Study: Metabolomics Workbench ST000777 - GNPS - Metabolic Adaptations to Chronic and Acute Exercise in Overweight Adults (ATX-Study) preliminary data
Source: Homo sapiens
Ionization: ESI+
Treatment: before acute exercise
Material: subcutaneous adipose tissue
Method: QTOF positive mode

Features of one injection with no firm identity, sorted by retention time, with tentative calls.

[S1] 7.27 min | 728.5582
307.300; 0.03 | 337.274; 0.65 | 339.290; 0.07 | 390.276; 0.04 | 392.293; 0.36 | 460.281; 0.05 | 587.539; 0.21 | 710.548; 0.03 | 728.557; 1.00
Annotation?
A weak lead: PE O-36:3, C41H78NO7P, [M+H]+. Estimated probability 0.52.
Peaks: m/z 728.557 C41H79NO7P+ precursor; m/z 710.548 C41H77NO6P+ loss of H2O; m/z 587.539 C39H71O3+; m/z 460.281 C23H43NO6P+; m/z 390.276 C20H41NO4P+; m/z 339.290 C21H39O3+; m/z 337.274 C21H37O3+; m/z 307.300 C21H39O+

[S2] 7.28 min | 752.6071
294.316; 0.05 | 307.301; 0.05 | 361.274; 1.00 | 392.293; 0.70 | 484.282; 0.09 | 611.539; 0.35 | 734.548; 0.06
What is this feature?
Candidate ion formulas, none certain: C41H88NO6P2+ (86% of fragment height).

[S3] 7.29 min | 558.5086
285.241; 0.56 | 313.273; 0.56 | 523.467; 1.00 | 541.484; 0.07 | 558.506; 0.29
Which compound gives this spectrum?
Ion formula C33H68NO5+; adduct and structure open. Estimated probability 1.00.
Peaks: m/z 558.506 C33H68NO5+ precursor; m/z 541.484 C33H65O5+ loss of NH3; m/z 313.273 C19H37O3+; m/z 285.241 C17H33O3+

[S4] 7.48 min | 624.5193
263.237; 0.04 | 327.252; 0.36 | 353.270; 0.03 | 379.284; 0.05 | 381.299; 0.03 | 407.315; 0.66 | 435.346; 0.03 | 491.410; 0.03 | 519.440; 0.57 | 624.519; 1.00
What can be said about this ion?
C37H70NO6+; most likely C37H66O6 as [M+NH4]+. No structure assigned. Estimated probability 0.91.
Peaks: m/z 624.519 C37H70NO6+ precursor; m/z 519.440 C33H59O4+; m/z 491.410 C31H55O4+; m/z 435.346 C27H47O4+; m/z 407.315 C25H43O4+; m/z 381.299 C23H41O4+; m/z 379.284 C23H39O4+; m/z 353.270 C21H37O4+; m/z 327.252 C19H35O4+; m/z 263.237 C18H31O+

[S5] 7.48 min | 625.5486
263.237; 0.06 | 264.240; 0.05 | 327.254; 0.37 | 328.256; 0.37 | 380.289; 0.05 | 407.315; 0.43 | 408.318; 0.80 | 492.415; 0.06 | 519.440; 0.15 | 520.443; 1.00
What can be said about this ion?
Ion formula C37H73N2O5+; adduct and structure open. This ion alone may not settle the call.

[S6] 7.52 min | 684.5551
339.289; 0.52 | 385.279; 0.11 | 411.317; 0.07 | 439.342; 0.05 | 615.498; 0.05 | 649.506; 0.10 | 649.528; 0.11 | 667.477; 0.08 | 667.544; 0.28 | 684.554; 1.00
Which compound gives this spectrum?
Tentative composition C43H74NO5+.

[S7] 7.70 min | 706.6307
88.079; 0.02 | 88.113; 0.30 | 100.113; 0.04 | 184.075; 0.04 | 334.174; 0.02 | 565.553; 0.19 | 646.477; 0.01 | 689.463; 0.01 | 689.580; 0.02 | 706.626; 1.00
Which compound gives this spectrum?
Low-mass fragments fit 88.113 C5H14N+. Candidate ion formulas, none certain: C44H84NO5+ (58% of fragment height).

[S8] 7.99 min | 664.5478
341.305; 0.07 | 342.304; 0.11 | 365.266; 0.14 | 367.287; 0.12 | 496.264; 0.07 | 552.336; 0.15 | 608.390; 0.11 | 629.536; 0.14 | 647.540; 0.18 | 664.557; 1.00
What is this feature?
Unknown.

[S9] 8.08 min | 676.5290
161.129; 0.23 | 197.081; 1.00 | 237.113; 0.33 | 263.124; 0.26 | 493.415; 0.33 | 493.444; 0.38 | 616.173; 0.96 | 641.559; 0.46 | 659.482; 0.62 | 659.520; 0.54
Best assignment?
Not annotated.

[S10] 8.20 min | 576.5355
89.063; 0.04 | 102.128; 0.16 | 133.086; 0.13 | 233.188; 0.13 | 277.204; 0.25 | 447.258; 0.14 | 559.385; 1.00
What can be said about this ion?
Low-mass fragments fit 133.086 C6H13O3+, 102.128 C6H16N+.

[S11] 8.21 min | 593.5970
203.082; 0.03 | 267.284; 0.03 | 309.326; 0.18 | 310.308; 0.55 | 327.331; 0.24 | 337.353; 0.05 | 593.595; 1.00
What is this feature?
Ion formula C38H77N2O2+; adduct and structure open. This scan alone may not settle the call.

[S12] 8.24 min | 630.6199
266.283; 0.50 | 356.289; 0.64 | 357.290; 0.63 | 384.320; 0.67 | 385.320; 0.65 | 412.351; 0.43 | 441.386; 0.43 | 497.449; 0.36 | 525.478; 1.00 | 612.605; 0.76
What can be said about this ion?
Tentative composition C42H80NO2+.

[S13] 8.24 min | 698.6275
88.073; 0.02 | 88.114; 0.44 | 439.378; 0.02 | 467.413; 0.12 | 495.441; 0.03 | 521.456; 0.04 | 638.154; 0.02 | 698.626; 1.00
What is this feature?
Ion formula C42H84NO6+; adduct and structure open.

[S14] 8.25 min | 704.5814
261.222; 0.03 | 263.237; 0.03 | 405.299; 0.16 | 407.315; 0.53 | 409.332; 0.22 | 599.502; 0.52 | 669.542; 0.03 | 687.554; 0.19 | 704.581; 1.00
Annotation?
C43H78NO6+; most likely C43H74O6 as [M+NH4]+. No structure assigned. Estimated probability 0.98.
Peaks: m/z 704.581 C43H78NO6+ precursor; m/z 687.554 C43H75O6+ loss of NH3; m/z 669.542 C43H73O5+ loss of H2O + NH3; m/z 599.502 C39H67O4+; m/z 409.332 C25H45O4+; m/z 407.315 C25H43O4+; m/z 405.299 C25H41O4+; m/z 263.237 C18H31O+; m/z 261.222 C18H29O+

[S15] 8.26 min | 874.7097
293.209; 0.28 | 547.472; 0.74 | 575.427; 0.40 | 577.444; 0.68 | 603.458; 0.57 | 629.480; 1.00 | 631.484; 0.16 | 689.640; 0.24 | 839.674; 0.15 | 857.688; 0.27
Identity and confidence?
Tentative composition C53H96NO8+.
Peaks: m/z 857.688 C53H93O8+ loss of NH3; m/z 839.674 C53H91O7+ loss of H2O + NH3; m/z 689.640 C45H85O4+; m/z 629.480 C39H65O6+; m/z 577.444 C35H61O6+; m/z 575.427 C35H59O6+; m/z 547.472 C35H63O4+; m/z 293.209 C18H29O3+

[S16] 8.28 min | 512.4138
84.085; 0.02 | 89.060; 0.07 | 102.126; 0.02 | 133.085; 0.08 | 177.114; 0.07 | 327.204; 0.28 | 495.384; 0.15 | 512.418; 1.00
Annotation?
Tentative composition C26H58NO8+. This spectrum alone may not be enough to confirm it.

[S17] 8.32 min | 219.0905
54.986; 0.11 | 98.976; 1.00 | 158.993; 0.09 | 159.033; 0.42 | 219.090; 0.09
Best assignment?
Reads as metal adduct ion. Estimated probability 0.71.

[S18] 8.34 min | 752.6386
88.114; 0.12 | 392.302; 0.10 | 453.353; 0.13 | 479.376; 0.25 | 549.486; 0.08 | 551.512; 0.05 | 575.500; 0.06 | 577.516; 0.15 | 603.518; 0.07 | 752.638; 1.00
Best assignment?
Tentative composition C45H86NO7+. Estimated probability 0.74.
Peaks: m/z 752.638 C45H86NO7+ precursor; m/z 603.518 C35H71O7+; m/z 577.516 C37H69O4+; m/z 575.500 C37H67O4+; m/z 549.486 C35H65O4+; m/z 479.376 C29H51O5+; m/z 392.302 C20H42NO6+

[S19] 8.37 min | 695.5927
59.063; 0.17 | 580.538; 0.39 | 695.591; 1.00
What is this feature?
Ion formula C41H79N2O6+; adduct and structure open. This ion alone may not settle the call.

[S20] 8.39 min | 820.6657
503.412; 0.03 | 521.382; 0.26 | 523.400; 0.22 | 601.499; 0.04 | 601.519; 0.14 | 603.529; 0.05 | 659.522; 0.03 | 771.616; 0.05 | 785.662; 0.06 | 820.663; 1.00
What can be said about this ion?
C49H90NO8+; most likely C49H86O8 as [M+NH4]+. No structure assigned. Estimated probability 0.79.
Peaks: m/z 820.663 C49H90NO8+ precursor; m/z 771.616 C48H83O7+ loss of CH7NO; m/z 659.522 C41H71O6+; m/z 601.519 C39H69O4+; m/z 523.400 C31H55O6+; m/z 521.382 C31H53O6+; m/z 503.412 C32H55O4+

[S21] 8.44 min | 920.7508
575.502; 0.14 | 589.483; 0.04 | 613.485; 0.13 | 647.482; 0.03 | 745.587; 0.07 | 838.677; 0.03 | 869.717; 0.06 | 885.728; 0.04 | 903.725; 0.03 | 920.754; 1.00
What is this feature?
Tentative composition C55H102NO9+. Estimated probability 0.78.
Peaks: m/z 920.754 C55H102NO9+ precursor; m/z 903.725 C55H99O9+ loss of NH3; m/z 838.677 C49H92NO9+ loss of C6H10; m/z 745.587 C45H79NO7+•; m/z 589.483 C37H65O5+; m/z 575.502 C37H67O4+

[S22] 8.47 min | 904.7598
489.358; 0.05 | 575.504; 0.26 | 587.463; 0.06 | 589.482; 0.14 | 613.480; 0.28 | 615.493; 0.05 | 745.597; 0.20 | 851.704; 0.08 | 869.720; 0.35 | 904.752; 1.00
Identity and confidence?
Unknown.

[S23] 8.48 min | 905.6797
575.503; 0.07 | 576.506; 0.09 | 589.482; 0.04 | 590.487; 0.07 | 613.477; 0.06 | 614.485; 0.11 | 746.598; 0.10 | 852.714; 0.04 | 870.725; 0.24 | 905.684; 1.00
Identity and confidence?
Tentative composition C55H94NaO8+. This ion alone may not settle the call. Estimated probability 0.89.
Peaks: m/z 905.684 C55H94NaO8+ precursor; m/z 614.485 C37H67NaO5+•; m/z 613.477 C37H66NaO5+

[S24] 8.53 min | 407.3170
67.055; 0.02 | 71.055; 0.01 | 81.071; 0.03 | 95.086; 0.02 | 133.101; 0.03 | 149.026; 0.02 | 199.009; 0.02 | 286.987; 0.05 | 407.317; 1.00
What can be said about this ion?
Low-mass fragments fit 133.101 C10H13+, 95.086 C7H11+, 67.055 C5H7+.

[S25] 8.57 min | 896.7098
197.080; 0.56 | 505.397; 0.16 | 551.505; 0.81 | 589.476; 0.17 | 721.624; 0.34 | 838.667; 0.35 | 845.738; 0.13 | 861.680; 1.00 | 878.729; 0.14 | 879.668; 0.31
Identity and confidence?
No annotation.

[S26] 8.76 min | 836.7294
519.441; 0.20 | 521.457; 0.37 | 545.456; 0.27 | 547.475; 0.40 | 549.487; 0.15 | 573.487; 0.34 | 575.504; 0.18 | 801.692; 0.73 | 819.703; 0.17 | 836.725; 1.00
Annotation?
Precursor loses NH3 to 819.703, H2O + NH3 to 801.692.

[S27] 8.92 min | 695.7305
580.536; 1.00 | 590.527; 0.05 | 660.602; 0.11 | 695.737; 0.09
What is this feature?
Reads as inorganic or metal-containing ion. Estimated probability 0.80.

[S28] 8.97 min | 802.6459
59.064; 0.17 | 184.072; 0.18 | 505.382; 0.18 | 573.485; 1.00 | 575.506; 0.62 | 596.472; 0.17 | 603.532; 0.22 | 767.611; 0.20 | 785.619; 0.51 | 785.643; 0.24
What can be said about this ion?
Precursor loses NH3 to 785.619, H2O + NH3 to 767.611.

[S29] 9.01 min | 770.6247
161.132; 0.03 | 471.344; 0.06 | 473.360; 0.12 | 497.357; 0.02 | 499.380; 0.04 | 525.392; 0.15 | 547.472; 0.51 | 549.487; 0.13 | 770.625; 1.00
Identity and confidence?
Tentative composition C48H84NO6+.
Peaks: m/z 770.625 C48H84NO6+ precursor; m/z 549.487 C35H65O4+; m/z 547.472 C35H63O4+; m/z 525.392 C34H53O4+; m/z 499.380 C32H51O4+; m/z 473.360 C30H49O4+; m/z 471.344 C30H47O4+; m/z 161.132 C12H17+

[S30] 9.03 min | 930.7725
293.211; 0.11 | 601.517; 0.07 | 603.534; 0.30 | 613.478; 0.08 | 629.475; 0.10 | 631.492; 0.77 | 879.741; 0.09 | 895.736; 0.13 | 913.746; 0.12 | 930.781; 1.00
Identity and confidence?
Tentative composition C57H104NO8+.
Peaks: m/z 930.781 C57H104NO8+ precursor; m/z 913.746 C57H101O8+ loss of NH3; m/z 895.736 C57H99O7+ loss of H2O + NH3; m/z 631.492 C39H67O6+; m/z 629.475 C39H65O6+; m/z 603.534 C39H71O4+; m/z 601.517 C39H69O4+; m/z 293.211 C18H29O3+
